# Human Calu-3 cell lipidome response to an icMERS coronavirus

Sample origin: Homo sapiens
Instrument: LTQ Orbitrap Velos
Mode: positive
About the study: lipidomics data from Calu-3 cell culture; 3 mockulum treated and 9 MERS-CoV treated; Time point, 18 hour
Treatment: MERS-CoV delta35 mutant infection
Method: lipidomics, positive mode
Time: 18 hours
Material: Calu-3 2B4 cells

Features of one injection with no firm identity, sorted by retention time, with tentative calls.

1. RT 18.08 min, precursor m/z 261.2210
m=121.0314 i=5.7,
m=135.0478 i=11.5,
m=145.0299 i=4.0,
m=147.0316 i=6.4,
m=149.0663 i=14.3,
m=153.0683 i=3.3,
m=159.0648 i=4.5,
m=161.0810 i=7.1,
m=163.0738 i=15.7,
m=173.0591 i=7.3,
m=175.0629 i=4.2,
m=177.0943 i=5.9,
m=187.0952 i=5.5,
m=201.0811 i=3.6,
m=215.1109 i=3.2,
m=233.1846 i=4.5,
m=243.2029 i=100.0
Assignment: Ion formula C18H29O+; adduct and structure open. This scan alone may not settle the call. Much of the strong signal is not assigned to this ion.

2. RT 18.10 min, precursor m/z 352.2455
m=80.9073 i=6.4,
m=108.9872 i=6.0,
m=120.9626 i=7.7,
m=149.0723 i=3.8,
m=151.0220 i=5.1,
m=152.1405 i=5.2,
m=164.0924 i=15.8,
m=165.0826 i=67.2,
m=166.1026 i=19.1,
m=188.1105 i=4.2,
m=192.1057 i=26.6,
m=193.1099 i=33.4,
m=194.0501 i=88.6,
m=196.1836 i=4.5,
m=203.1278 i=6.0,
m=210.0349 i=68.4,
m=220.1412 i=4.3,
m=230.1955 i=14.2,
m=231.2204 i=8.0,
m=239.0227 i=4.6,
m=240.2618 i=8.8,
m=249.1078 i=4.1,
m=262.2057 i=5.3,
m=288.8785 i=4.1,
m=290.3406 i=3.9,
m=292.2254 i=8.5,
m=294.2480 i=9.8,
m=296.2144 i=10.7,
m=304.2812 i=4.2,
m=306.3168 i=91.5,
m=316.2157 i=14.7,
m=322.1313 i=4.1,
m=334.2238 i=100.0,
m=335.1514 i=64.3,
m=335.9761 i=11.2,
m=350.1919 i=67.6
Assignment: Ion formula probably C18H35NNaO4+. This scan alone may not settle the call. Much of the strong signal is not assigned to this ion.

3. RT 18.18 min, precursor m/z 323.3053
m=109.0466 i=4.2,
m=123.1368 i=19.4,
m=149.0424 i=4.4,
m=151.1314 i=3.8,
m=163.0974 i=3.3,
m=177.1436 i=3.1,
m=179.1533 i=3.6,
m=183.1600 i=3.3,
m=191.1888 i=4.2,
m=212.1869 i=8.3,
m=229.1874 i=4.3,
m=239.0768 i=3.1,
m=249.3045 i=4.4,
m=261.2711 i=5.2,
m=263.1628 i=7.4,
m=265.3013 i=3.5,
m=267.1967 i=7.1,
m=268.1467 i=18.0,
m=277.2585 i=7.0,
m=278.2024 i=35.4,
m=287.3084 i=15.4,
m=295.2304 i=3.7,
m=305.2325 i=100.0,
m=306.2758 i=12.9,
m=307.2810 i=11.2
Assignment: Ion formula probably C20H39N2O+. Much of the strong signal is not assigned to this ion.

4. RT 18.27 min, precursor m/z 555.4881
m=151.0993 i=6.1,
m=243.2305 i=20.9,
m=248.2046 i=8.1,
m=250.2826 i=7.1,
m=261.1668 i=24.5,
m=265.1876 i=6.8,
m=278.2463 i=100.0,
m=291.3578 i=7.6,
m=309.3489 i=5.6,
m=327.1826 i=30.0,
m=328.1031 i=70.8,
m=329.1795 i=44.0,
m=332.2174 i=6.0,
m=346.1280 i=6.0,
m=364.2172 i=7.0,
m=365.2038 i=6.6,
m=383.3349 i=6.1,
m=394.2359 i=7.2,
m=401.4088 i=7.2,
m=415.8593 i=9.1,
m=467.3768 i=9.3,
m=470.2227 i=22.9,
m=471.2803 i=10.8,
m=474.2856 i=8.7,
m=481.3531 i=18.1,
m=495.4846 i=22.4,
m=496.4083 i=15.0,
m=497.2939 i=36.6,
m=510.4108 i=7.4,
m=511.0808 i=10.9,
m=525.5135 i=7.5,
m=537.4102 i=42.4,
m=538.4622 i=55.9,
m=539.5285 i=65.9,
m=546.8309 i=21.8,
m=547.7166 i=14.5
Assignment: Ion formula probably C36H63N2O2+. Much of the strong signal is not assigned to this ion.

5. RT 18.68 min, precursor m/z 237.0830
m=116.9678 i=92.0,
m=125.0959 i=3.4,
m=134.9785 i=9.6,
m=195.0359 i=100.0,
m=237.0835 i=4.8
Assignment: Reads as calcium adduct ion (CaC8H21O3S+).

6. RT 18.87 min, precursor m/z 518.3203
m=104.1068 i=44.6 C5H14NO+,
m=459.2481 i=100.0 C21H41NaO7P+ (C3H9N lost),
m=518.3191 i=25.1 C24H50NNaO7P+ (precursor)
Assignment: Likely the lipid LPC 16:0 (C24H50NO7P, [M+Na]+).

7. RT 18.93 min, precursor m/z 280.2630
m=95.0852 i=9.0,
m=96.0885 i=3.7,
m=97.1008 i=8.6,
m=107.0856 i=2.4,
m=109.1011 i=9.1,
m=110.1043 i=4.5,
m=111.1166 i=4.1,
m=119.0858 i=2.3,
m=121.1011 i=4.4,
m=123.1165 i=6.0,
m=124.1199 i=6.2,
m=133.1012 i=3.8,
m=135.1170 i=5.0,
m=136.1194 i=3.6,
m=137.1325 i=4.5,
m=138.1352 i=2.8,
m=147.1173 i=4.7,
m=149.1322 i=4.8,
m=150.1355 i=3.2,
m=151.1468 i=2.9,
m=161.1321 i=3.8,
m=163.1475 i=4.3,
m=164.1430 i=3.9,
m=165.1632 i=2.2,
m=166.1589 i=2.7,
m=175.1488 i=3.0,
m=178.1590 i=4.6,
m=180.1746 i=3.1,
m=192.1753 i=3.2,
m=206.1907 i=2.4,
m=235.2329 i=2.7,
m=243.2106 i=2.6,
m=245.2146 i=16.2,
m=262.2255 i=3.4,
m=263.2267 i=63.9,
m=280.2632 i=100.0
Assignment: Ion formula probably C18H34NO+.

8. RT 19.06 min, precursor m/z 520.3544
m=307.1093 i=16.7 C16H20O4P+,
m=363.1716 i=100.0 C20H28O4P+,
m=419.2344 i=29.0 C24H36O4P+,
m=461.2535 i=6.5,
m=475.2969 i=3.4
Assignment: Tentatively bis(2,4-ditert-butylphenyl) ethyl phosphate, CCOP(=O)(Oc1ccc(C(C)(C)C)cc1C(C)(C)C)Oc1ccc(C(C)(C)C)cc1C(C)(C)C (C30H47O4P, [M+NH4]+).
Structure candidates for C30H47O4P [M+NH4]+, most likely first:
  0.63 bis(2,4-ditert-butylphenyl) ethyl phosphate, CCOP(=O)(Oc1ccc(C(C)(C)C)cc1C(C)(C)C)Oc1ccc(C(C)(C)C)cc1C(C)(C)C
  0.37 other

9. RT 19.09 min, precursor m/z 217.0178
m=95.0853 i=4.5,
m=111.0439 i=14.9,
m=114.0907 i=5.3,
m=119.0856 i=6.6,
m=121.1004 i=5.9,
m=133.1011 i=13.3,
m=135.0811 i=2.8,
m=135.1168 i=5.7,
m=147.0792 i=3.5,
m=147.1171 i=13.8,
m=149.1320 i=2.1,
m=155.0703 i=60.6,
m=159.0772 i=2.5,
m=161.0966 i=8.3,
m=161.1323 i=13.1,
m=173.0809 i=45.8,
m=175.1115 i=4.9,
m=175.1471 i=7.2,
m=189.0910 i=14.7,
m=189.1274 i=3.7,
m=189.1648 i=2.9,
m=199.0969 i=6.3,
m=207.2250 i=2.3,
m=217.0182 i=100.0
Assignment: Fragments with one fitting formula: 111.0439 C6H7O2+.

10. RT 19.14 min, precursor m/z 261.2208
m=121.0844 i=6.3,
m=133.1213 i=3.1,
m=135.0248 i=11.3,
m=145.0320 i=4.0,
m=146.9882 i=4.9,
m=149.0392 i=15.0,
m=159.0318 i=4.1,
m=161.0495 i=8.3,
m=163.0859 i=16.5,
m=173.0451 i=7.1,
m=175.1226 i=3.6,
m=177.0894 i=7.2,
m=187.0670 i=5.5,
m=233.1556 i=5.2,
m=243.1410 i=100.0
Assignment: Ion formula C18H29O+; adduct and structure open. This scan alone may not settle the call. Much of the strong signal is not assigned to this ion.

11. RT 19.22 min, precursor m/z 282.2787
m=95.0852 i=6.3 C7H11+,
m=97.0645 i=2.8 C6H9O+,
m=97.1009 i=8.9 C7H13+,
m=100.0754 i=3.9 C5H10NO+,
m=107.0853 i=2.2 C8H11+,
m=109.1010 i=4.9 C8H13+,
m=111.0803 i=3.8 C7H11O+,
m=111.1167 i=7.4 C8H15+,
m=114.0912 i=7.4 C6H12NO+,
m=121.1010 i=4.9 C9H13+,
m=123.1167 i=3.2 C9H15+,
m=125.0960 i=3.5 C8H13O+,
m=125.1324 i=2.2 C9H17+,
m=128.1069 i=5.9 C7H14NO+,
m=135.1168 i=7.5 C10H15+,
m=137.1324 i=2.0 C10H17+,
m=139.1118 i=3.0 C9H15O+,
m=142.1226 i=4.9 C8H16NO+,
m=149.1323 i=7.6 C11H17+,
m=151.1481 i=2.0 C11H19+,
m=153.1273 i=3.1 C10H17O+,
m=156.1382 i=3.6 C9H18NO+,
m=163.1481 i=5.4,
m=165.1638 i=1.9 C12H21+,
m=167.1430 i=1.9 C11H19O+,
m=170.1538 i=3.3 C10H20NO+,
m=177.1638 i=3.6,
m=184.1697 i=2.8 C11H22NO+ (C7H14 lost),
m=191.1794 i=2.9,
m=198.1853 i=2.5 C12H24NO+ (C6H12 lost),
m=212.2008 i=2.6 C13H26NO+ (C5H10 lost),
m=226.2167 i=2.2 C14H28NO+ (C4H8 lost),
m=247.2421 i=25.6 C18H31+ (H2O + NH3 lost),
m=264.2683 i=2.0 C18H34N+ (H2O lost),
m=265.2524 i=22.4 C18H33O+ (NH3 lost),
m=282.2790 i=100.0 C18H36NO+ (precursor)
Assignment: Tentatively the lipid FA 18:1 amide (C18H35NO, [M+H]+).

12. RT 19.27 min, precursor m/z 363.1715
m=251.0467 i=100.0 C12H12O4P+,
m=307.1092 i=90.1 C16H20O4P+ (C4H8 lost),
m=363.1714 i=24.6 C20H28O4P+ (precursor)
Assignment: Ion C20H28O4P+, likely [M+H]+ of C20H27O4P; structure open. Likely class: Organic phosphoric acids and derivatives.
Structure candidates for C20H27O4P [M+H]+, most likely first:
  0.28 bis(4-tert-butylphenyl) hydrogen phosphate, CC(C)(C)c1ccc(OP(=O)(O)Oc2ccc(C(C)(C)C)cc2)cc1
  0.08 bis(2-tert-butylphenyl) hydrogen phosphate, CC(C)(C)c1ccccc1OP(=O)(O)Oc1ccccc1C(C)(C)C
  0.64 other

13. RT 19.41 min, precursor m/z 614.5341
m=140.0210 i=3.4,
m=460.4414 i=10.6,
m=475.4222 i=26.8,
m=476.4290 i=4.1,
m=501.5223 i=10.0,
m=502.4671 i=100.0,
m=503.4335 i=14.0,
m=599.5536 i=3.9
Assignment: Likely inorganic or metal-containing ion. This scan alone may not settle the call.

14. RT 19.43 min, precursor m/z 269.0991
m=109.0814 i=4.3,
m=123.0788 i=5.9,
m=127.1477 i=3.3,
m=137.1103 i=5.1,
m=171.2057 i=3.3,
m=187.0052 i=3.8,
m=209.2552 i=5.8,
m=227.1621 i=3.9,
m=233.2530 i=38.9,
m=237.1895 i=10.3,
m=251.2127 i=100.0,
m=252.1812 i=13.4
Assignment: Ion formula probably C17H17OS+. This scan alone may not settle the call. Much of the strong signal is not assigned to this ion.

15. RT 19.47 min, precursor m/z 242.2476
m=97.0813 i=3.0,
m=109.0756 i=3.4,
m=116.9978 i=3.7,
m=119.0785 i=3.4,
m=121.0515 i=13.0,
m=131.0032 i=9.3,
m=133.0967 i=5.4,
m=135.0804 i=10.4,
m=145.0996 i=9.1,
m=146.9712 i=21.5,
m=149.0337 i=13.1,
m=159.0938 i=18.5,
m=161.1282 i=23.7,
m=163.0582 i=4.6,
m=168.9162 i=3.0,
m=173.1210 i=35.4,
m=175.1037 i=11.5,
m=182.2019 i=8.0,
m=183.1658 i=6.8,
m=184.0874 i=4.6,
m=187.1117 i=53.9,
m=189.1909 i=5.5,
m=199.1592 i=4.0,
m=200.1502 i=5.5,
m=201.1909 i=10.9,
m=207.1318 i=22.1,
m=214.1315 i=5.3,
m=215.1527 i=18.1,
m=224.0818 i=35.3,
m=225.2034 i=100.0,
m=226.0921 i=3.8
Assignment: Ion formula probably C15H32NO+. This scan alone may not settle the call.

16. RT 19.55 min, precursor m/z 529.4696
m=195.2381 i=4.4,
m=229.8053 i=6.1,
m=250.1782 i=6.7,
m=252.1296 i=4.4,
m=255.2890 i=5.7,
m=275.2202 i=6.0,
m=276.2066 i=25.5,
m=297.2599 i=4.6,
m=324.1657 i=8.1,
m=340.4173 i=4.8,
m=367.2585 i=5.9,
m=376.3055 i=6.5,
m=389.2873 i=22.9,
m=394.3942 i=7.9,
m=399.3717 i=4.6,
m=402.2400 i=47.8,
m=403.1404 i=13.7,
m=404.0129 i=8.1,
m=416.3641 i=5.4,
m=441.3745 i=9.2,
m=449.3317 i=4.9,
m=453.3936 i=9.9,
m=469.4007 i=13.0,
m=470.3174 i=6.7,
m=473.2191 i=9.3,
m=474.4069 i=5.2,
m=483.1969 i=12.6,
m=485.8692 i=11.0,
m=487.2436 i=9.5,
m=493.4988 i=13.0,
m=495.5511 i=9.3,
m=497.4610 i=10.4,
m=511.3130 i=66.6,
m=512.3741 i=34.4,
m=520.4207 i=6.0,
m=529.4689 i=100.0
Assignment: Ion formula probably C32H62N2NaO2+. This ion alone may not settle the call. Much of the strong signal is not assigned to this ion.
